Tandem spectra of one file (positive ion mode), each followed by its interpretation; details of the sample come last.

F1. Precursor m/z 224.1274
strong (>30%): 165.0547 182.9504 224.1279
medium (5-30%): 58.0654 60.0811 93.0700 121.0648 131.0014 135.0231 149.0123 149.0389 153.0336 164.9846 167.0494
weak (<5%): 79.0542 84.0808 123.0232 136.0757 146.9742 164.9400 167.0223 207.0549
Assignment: Best ion formula, uncertain: C12H18NO3+. RT = 1.1 min

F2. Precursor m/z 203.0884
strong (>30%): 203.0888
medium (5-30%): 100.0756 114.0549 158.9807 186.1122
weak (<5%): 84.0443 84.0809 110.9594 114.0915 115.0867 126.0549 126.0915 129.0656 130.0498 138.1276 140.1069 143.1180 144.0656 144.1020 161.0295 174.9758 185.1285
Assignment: Best ion formula, uncertain: C7H16NaO5+. Another ion of the same compound would help confirm this. RT = 1.2 min

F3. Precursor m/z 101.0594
strong (>30%): 55.0546 [C4H7+ loss of CH2O2] 56.0498 57.0338 [C3H5O+ loss of C2H4O] 59.0494 [C3H7O+ loss of C2H2O] 101.0598 [C5H9O2+ (precursor)]
medium (5-30%): 58.0654 82.0650 83.0491 [C5H7O+ loss of H2O] 83.0855
weak (<5%): 53.0389 55.0182 60.0445 72.0444 72.0807 73.0285 73.0761 83.0129 85.0284
Assignment: Likely formula C5H8O2 ([M+H]+, ion C5H9O2+). Confidence 0.84. RT = 1.2 min.
Possible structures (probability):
7% 3-Hydroxy-2-methyl-[S-(R,R)]-butanoic acid, CC(O)C(C)C(=O)O as [M+H-H2O]+
5% 5-valerolactone, O=C1CCCCO1 as [M+H]+
4% CCC(=O)C(C)=O as [M+H]+
3% Coffee furanone, CC1OCCC1=O as [M+H]+
81% other

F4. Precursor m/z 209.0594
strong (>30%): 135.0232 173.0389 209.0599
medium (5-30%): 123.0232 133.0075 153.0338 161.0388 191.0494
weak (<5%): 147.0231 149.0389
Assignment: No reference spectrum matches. Formula candidates: C14H9O2+ (score 0.89, explains 87%). Losses from the precursor: 2 H2O to 173.0389. RT = 1.1 min

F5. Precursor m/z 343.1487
strong (>30%): 148.1118 [C10H14N+] 219.1128 [C12H15N2O2+] 244.0954 261.1233 [C14H17N2O3+ loss of CH6O4] 265.1186 [C13H17N2O4+ loss of C2H6O3] 307.1298 [C15H19N2O5+ loss of 2 H2O]
medium (5-30%): 84.0808 [C5H10N+] 122.0965 [C8H12N+] 129.1017 [C6H13N2O+] 130.0860 [C6H12NO2+] 175.1229 [C11H15N2+] 176.1066 [C11H14NO+] 200.1078 [C13H14NO+] 202.0865 [C12H12NO2+] 211.1073 [C10H15N2O3+] 218.1177 [C13H16NO2+] 236.1277 [C13H18NO3+] 239.1388 [C12H19N2O3+] 244.9508 263.1392 [C14H19N2O3+ loss of CH4O4] 279.1324 281.1490 [C14H21N2O4+ loss of CH2O3]
Assignment: Likely formula C15H22N2O7 ([M+H]+, ion C15H23N2O7+). Confidence 0.90. RT = 1.0 min

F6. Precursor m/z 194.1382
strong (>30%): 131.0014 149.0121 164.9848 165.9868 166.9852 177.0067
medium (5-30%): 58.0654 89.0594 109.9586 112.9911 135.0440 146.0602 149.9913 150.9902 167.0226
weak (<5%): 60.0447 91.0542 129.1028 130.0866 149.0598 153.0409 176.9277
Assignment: Best ion formula, uncertain: C8H20NO4+. Another ion of the same compound would help confirm this. Some main peaks are unassigned, so the spectrum may be mixed. RT = 1.1 min

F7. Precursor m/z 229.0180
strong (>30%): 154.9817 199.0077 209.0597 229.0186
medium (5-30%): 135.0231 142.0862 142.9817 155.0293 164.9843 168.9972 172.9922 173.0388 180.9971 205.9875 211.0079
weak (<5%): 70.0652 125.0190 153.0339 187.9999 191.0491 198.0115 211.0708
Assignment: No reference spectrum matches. Formula: undetermined. Losses from the precursor: H2O to 211.0079, CH2O to 199.0077. RT = 1.1 min

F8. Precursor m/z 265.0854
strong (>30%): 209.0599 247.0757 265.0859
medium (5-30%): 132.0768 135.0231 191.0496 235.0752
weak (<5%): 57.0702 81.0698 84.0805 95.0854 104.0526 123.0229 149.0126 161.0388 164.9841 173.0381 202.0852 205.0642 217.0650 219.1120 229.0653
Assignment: Reads as calcium adduct ion (CaC12H16N3Na+). A better scan would help confirm this. Confidence 0.73. RT = 1.1 min

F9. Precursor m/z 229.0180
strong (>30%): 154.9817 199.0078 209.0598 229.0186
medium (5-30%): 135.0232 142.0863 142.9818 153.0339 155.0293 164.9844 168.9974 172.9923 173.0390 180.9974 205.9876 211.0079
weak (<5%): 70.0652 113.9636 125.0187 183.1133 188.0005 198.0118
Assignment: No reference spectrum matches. Formula: undetermined. Losses from the precursor: H2O to 211.0079, CH2O to 199.0078. RT = 1.0 min

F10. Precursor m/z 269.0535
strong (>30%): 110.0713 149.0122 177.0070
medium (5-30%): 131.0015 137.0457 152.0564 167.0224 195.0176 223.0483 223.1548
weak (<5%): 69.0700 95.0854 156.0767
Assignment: Likely metal adduct ion. Confidence 0.77. RT = 1.1 min

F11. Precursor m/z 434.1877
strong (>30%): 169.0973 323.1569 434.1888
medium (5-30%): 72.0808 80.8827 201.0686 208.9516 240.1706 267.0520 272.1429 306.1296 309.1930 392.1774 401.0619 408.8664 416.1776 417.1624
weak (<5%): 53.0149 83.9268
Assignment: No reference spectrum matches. Formula: undetermined. Losses from the precursor: NH3 to 417.1624, H2O to 416.1776. Low-mass fragments fit 169.0973 C8H13N2O2+, 72.0808 C4H10N+. RT = 1.2 min

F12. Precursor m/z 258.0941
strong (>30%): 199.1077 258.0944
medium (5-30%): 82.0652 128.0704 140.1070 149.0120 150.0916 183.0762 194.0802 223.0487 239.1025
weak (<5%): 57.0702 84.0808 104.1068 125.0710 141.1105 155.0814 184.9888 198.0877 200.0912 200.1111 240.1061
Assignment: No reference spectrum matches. Formula: undetermined. Low-mass fragments fit 155.0814 C7H11N2O2+, 128.0704 C6H10NO2+, 104.1068 C5H14NO+, 84.0808 C5H10N+, 82.0652 C5H8N+, 57.0702 C4H9+. RT = 1.0 min

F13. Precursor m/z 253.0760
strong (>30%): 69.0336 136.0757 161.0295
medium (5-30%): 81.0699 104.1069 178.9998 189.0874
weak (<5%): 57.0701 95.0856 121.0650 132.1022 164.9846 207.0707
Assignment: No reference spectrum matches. Formula: undetermined. Low-mass fragments fit 136.0757 C8H10NO+, 81.0699 C6H9+, 69.0336 C4H5O+. Possible markers: 136.0757 (tyrosine immonium). RT = 1.2 min

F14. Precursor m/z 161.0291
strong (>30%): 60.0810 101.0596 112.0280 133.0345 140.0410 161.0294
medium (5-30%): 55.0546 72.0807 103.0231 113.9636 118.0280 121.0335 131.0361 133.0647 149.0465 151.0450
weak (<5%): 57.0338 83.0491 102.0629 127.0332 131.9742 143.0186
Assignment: Reads as magnesium adduct ion (MgC5H8NO2Na+). Confidence 0.67. RT = 1.1 min

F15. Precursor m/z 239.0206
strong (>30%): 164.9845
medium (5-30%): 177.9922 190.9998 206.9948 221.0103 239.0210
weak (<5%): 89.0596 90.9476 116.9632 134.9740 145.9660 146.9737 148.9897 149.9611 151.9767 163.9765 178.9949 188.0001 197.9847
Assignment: Reads as iron adduct ion (FeC6H15O6+). Confidence 0.93. RT = 1.2 min

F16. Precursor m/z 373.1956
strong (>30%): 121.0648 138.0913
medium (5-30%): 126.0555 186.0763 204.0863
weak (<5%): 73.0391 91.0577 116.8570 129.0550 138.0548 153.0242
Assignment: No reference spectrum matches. Formula candidates: C17H29N2O7+ (score 0.81, explains 77%). Assuming C17H29N2O7+: peaks explained: 204.0863 C8H14NO5+, 186.0763 C8H12NO4+, 138.0913 C8H12NO+, 126.0555 C6H8NO2+, 121.0648 C8H9O+. RT = 1.1 min

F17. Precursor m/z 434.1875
strong (>30%): 169.0968 [C8H13N2O2+] 323.1580 434.1888 [C17H32N5O4S2+ (precursor)]
medium (5-30%): 69.0334 [C4H5O+] 72.0807 [C4H10N+] 93.0498 98.9842 201.0694 257.1972 [C12H25N4O2+] 284.9971 304.1143 [C12H22N3O2S2+] 306.1299 [C12H24N3O2S2+] 392.1783 [C15H30N5O3S2+ loss of C2H2O] 416.1778 [C17H30N5O3S2+ loss of H2O]
Assignment: Best ion formula, uncertain: C17H32N5O4S2+. Confidence 0.53. RT = 1.1 min

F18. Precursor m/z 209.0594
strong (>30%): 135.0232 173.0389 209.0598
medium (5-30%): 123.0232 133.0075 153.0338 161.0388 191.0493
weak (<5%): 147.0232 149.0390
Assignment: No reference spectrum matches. Formula candidates: C14H9O2+ (score 0.86, explains 87%). Losses from the precursor: 2 H2O to 173.0389. RT = 1.2 min

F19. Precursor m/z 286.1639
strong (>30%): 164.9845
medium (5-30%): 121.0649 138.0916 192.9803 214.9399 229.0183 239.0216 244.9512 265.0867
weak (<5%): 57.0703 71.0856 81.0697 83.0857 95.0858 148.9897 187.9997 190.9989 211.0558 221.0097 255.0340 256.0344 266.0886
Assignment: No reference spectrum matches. Formula: undetermined. Low-mass fragments fit 138.0916 C8H12NO+, 121.0649 C8H9O+. RT = 1.1 min

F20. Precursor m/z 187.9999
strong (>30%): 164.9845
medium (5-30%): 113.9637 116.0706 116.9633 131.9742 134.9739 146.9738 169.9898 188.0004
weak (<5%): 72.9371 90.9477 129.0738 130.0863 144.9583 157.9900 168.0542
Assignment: Likely inorganic or metal-containing ion. Confidence 0.80. RT = 1.2 min

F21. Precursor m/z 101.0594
strong (>30%): 55.0546 [C4H7+ loss of CH2O2] 56.0498 59.0494 [C3H7O+ loss of C2H2O] 101.0598 [C5H9O2+ (precursor)]
medium (5-30%): 57.0338 [C3H5O+ loss of C2H4O] 83.0491 [C5H7O+ loss of H2O] 83.0855
weak (<5%): 53.0389 55.0182 58.0655 60.0445 72.0445 72.0809 73.0284 73.0647 73.0760 82.0650 85.0284
Assignment: Likely formula C5H8O2 ([M+H]+, ion C5H9O2+). Confidence 0.84. RT = 1.1 min.
Possible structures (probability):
7% 3-Hydroxy-2-methyl-[S-(R,R)]-butanoic acid, CC(O)C(C)C(=O)O as [M+H-H2O]+
5% 5-valerolactone, O=C1CCCCO1 as [M+H]+
4% CCC(=O)C(C)=O as [M+H]+
3% Coffee furanone, CC1OCCC1=O as [M+H]+
81% other

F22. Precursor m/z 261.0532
strong (>30%): 88.0393 [C3H6NO2+] 243.0432 [C9H11N2O4S+ loss of H2O] 261.0536 [C9H13N2O5S+ (precursor)]
medium (5-30%): 84.0808 [C5H10N+] 86.0964 122.0270 [C3H8NO2S+] 129.1022 [C6H13N2O+] 130.0500 [C5H8NO3+] 130.0864 [C6H12NO2+] 132.0116 [C4H6NO2S+] 147.0759 [C5H11N2O3+] 147.1128 149.0121 151.0327 [C7H7N2S+] 174.0220 [C6H8NO3S+ loss of C3H5NO2] 186.9861 197.0379 [C8H9N2O2S+ loss of CH2O2 + H2O] 215.0485 [C8H11N2O3S+ loss of CH2O2] 221.0100 223.0499
weak (<5%): 157.0610 [C6H9N2O3+] 198.1120
Assignment: Best ion formula, uncertain: C9H13N2O5S+. Confidence 0.65. RT = 1.2 min

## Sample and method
Organism or sample type: Panthera tigris
Instrument: Q Exactive
Extract: 50% methanol
Material: feces
Method: LC-MS/MS, Q Exactive, DDA
Data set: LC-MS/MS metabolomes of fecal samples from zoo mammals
